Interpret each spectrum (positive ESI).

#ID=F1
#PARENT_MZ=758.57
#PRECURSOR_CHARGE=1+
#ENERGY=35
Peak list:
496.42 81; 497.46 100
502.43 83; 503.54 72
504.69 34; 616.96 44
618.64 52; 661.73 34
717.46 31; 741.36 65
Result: Ion formula probably C42H81NO8P+. The call may need more than this one scan. tR 44.5 min.

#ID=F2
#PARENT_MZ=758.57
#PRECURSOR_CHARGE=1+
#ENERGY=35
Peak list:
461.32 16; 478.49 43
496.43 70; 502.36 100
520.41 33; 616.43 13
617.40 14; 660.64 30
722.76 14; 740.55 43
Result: Ion formula probably C42H81NO8P+. The call may need more than this one scan. tR 44.4 min.

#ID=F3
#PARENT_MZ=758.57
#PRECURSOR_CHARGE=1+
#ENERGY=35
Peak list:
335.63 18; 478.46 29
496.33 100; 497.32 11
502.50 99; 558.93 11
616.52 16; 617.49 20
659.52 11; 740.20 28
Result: Ion formula probably C42H81NO8P+. The call may need more than this one scan. tR 44.5 min.

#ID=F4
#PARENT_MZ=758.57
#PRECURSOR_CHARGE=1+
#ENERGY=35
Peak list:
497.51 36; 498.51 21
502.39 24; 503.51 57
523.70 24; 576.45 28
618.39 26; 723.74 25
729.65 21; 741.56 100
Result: Ion formula probably C42H81NO8P+. The call may need more than this one scan. tR 44.5 min.

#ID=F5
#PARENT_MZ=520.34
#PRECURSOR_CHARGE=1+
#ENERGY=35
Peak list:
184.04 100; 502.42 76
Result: Ion formula probably C26H51NO7P+. The call may need more than this one scan. tR 44.4 min.

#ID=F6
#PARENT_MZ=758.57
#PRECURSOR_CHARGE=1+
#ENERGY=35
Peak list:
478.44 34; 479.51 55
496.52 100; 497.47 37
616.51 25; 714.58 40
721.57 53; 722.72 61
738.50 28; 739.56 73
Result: Ion formula probably C42H81NO8P+. The call may need more than this one scan. tR 44.5 min.

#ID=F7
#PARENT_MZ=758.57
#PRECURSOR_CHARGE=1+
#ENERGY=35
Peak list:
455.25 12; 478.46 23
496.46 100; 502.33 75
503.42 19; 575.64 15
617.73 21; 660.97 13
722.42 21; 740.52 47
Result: Ion formula probably C42H81NO8P+. The call may need more than this one scan. tR 44.5 min.

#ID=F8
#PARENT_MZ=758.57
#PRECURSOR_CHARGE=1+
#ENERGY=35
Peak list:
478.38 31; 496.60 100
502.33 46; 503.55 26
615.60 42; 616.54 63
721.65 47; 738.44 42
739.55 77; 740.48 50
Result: Ion formula probably C42H81NO8P+. The call may need more than this one scan. tR 44.5 min.

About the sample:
Listed for the study as a whole: Medicago truncatula, blank sample
Mass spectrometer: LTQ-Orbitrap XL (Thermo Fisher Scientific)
This injection: tissue: shoot; organism: Medicago truncatula; treatment: 34S-labeled; cultivar: Jemalong A17
Project: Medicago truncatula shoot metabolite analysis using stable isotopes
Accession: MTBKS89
